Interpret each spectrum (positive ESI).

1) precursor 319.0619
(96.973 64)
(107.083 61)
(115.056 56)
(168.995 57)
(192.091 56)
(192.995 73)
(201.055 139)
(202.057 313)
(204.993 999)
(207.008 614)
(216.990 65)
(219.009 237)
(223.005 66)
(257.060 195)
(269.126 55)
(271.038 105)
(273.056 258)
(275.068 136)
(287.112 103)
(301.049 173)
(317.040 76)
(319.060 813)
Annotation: Likely iron adduct ion: FeC13H17N3O3+. Confidence 0.53.

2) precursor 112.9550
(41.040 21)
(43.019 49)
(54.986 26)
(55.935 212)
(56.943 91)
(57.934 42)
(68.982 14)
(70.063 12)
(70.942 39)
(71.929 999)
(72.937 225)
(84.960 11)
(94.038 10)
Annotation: Likely inorganic or metal-containing ion. Confidence 0.80.

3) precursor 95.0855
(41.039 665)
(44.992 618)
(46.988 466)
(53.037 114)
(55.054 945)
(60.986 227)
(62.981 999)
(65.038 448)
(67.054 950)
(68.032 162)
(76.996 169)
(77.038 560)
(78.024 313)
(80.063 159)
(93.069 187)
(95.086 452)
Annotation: Best ion formula, uncertain: C7H11+. The call may need more than this one scan.

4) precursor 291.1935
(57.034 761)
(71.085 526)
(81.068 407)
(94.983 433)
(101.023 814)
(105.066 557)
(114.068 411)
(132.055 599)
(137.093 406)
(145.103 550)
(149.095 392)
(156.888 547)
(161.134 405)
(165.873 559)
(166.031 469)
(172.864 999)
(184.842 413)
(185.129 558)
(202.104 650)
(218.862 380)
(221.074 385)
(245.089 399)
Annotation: Low-mass fragments fit 132.055 C7H6N3+, 101.023 C4H5O3+, 71.085 C5H11+.

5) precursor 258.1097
(60.081 20)
(71.074 19)
(86.097 180) C5H12N+ (loss of C3H9O6P)
(104.107 999) C5H14NO+ (loss of C3H7O5P)
(120.883 19)
(124.999 282) C2H6O4P+ (loss of C6H15NO2)
(135.870 32)
(146.074 15)
(157.096 22)
(164.871 128)
(166.057 49)
(168.991 40)
(180.868 46)
(181.022 34)
(183.853 35)
(184.072 212)
(184.106 27)
(184.942 18)
(199.036 77) C5H12O6P+ (loss of C3H9N)
(212.101 20)
(230.118 19)
(258.109 22) C8H21NO6P+ (precursor)
Annotation: Best ion formula, uncertain: C8H21NO6P+. The call may need more than this one scan. Confidence 0.74.

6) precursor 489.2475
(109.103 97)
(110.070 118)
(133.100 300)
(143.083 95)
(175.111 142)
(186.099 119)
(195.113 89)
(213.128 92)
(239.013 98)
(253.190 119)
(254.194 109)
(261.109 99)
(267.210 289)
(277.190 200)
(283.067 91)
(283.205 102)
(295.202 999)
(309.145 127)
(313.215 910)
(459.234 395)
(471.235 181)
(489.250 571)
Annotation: Best ion formula, uncertain: C27H37O8+.

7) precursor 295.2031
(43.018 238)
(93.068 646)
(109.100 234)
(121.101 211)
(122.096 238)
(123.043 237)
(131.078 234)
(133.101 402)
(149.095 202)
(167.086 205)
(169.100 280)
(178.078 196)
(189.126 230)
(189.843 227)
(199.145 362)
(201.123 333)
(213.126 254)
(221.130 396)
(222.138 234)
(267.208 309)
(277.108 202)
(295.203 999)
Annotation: Neutral losses: CO to 267.208. Low-mass fragments fit 133.101 C10H13+, 122.096 C8H12N+, 121.101 C9H13+, 109.100 C8H13+.

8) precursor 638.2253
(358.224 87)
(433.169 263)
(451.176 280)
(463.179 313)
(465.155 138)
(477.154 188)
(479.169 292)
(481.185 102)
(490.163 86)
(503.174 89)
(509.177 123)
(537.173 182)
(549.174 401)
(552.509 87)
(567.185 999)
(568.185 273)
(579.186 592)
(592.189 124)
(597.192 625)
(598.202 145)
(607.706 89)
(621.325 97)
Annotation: Unknown.

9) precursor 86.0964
(41.039 350) C3H5+ (loss of C2H7N)
(42.033 44) C2H4N+ (loss of C3H8)
(43.018 126)
(43.055 999) C3H7+ (loss of C2H5N)
(44.013 231)
(44.021 336)
(44.050 766) C2H6N+ (loss of C3H6)
(44.992 235)
(56.935 175)
(57.058 327)
(57.936 277)
(57.944 211)
(57.968 16)
(69.033 142)
(86.097 96) C5H12N+ (precursor)
Annotation: Best ion formula, uncertain: C5H12N+. The call may need more than this one scan. Confidence 0.80.

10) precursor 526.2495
(43.018 58) C2H3O+
(57.071 51)
(71.014 52)
(83.085 142) C6H11+
(84.080 50)
(85.028 490) C4H5O2+
(97.099 56)
(103.039 37)
(114.064 35)
(131.034 47) C5H7O4+
(136.069 40)
(139.148 71) C10H19+
(141.018 999) C6H5O4+
(142.022 45)
(159.029 735) C6H7O5+
(177.038 324) C6H9O6+
(196.024 44) C8H6NO5+
(240.116 41)
(273.118 36)
(317.050 103)
(353.065 41)
(367.092 42)
Annotation: Likely formula C22H36O13 ([M+NH4]+, ion C22H40NO13+). Confidence 0.76.

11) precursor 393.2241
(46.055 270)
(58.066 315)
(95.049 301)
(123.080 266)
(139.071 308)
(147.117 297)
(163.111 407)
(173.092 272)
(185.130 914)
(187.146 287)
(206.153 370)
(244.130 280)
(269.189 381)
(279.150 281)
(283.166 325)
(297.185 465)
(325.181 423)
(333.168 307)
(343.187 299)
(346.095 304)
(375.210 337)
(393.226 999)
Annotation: Low-mass fragments fit 173.092 C7H13N2O3+, 163.111 C11H15O+, 147.117 C11H15+, 123.080 C8H11O+, 95.049 C6H7O+.

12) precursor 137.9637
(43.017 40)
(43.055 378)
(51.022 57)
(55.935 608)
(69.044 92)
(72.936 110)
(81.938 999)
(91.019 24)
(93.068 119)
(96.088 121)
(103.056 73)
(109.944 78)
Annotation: Likely inorganic or metal-containing ion. Confidence 0.80.

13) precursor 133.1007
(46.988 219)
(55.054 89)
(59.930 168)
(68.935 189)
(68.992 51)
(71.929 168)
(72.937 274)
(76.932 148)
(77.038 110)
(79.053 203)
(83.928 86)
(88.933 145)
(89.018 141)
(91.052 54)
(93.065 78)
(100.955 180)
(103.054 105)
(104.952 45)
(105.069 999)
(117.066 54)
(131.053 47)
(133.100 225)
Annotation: Ion formula C10H13+; adduct and structure open.

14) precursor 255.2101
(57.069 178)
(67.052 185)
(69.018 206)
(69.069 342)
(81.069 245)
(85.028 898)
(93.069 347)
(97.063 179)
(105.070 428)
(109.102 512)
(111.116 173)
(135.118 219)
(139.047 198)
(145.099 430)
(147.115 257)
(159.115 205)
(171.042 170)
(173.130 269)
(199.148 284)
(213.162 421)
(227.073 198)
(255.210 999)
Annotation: Best ion formula, uncertain: C19H27+. The call may need more than this one scan. Much of the strong signal is not assigned to this ion.

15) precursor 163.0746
(41.040 36)
(44.049 68)
(54.986 39)
(55.019 112) C3H3O+ (loss of C7H8O)
(55.054 41) C4H7+ (loss of C6H4O2)
(61.928 89)
(67.053 28)
(69.070 62)
(77.039 472) C6H5+ (loss of C4H6O2)
(79.054 50) C6H7+ (loss of C4H4O2)
(91.054 113) C7H7+ (loss of C3H4O2)
(92.026 44)
(93.065 74)
(101.115 56)
(105.033 999) C7H5O+ (loss of C3H6O)
(107.084 58) C8H11+ (loss of C2O2)
(119.082 28)
(132.902 55)
(133.030 19)
(135.039 15)
(148.031 34)
(163.077 58)
Annotation: Best ion formula, uncertain: C10H11O2+. The call may need more than this one scan. Confidence 0.54.
Structure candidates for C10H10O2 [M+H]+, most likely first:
  Allyl benzoate, C=CCOC(=O)c1ccccc1: 14%
  Benzoylacetone, CC(=O)CC(=O)c1ccccc1: 3%
  other: 83%

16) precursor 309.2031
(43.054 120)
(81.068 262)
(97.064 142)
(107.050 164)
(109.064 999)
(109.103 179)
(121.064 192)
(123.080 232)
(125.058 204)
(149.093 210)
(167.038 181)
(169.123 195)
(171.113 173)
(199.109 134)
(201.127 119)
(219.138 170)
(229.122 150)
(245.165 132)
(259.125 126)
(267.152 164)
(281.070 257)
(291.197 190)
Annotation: Low-mass fragments fit 43.054 C3H7+.

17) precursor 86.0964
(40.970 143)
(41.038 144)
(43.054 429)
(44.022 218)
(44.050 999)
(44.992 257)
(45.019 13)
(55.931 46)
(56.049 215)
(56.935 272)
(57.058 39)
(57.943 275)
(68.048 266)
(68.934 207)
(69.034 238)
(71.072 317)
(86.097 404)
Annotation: Ion formula C5H12N+; adduct and structure open. May be an in-source fragment.

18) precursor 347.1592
(111.959 107)
(113.964 302)
(131.049 120) C9H7O+
(131.086 116) C10H11+
(135.081 150)
(136.075 429) C8H10NO+
(138.055 225) C7H8NO2+
(141.053 188)
(160.075 134) C10H10NO+ (loss of C8H13NO4)
(174.092 430) C11H12NO+ (loss of C7H11NO4)
(175.144 106)
(185.094 119)
(188.070 999) C11H10NO2+ (loss of C7H13NO3)
(207.110 210)
(210.011 129)
(216.099 182)
(231.112 420) C13H15N2O2+ (loss of C5H8O3)
(287.135 140)
(301.118 123) C16H17N2O4+ (loss of C2H6O)
(302.136 106)
(315.132 685)
(347.156 375) C18H23N2O5+ (precursor)
Annotation: Likely formula C18H22N2O5 ([M+H]+, ion C18H23N2O5+). Confidence 0.82.

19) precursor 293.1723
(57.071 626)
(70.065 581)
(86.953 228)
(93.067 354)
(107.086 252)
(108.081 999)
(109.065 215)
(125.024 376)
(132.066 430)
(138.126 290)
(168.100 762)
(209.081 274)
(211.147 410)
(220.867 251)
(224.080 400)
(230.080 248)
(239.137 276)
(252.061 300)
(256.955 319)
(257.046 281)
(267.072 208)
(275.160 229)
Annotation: Low-mass fragments fit 70.065 C4H8N+. Possible markers: 70.065 (proline immonium).

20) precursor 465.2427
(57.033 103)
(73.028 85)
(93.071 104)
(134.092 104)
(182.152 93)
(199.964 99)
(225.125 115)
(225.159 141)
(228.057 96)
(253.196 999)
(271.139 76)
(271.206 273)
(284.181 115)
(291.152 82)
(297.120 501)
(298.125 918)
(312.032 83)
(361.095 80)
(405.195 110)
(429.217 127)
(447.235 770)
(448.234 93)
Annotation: Low-mass fragments fit 73.028 C3H5O2+, 57.033 C3H5O+.

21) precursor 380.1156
(69.070 160) C5H9+
(79.054 80) C6H7+
(86.097 484) C5H12N+
(87.042 62)
(112.075 825) C6H10NO+
(135.113 78)
(149.059 67) C9H9O2+
(151.095 58)
(152.106 72) C9H14NO+
(169.061 214)
(173.056 91)
(186.067 64)
(187.075 216) C12H11O2+ (loss of C6H11NO4S)
(205.093 65)
(209.079 55)
(215.069 999) C13H11O3+ (loss of C5H11NO3S)
(218.011 58) C7H8NO5S+ (loss of C11H14O)
(295.029 60)
(300.159 581) C18H22NO3+ (loss of SO3)
(301.158 54)
(335.156 58)
(380.114 161) C18H22NO6S+ (precursor)
Annotation: Best ion formula, uncertain: C18H22NO6S+. Confidence 0.72.
Structure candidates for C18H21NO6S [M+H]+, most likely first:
  O=C(C=CC=CC=Cc1ccc(OS(=O)(=O)O)c(O)c1)N1CCCCC1 (in silico): 5%
  O=C(C=CC=CC=Cc1ccc(O)c(OS(=O)(=O)O)c1)N1CCCCC1 (in silico): 5%
  other: 90%

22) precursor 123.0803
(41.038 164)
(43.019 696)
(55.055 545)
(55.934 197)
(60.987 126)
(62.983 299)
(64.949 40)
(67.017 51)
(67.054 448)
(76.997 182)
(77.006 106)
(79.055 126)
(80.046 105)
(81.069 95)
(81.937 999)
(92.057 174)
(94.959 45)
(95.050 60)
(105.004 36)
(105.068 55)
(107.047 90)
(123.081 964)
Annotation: Best ion formula, uncertain: C8H11O+. The call may need more than this one scan.

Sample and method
Species: Homo sapiens
Acquired on: 6545 Q-TOF LC/MS
Study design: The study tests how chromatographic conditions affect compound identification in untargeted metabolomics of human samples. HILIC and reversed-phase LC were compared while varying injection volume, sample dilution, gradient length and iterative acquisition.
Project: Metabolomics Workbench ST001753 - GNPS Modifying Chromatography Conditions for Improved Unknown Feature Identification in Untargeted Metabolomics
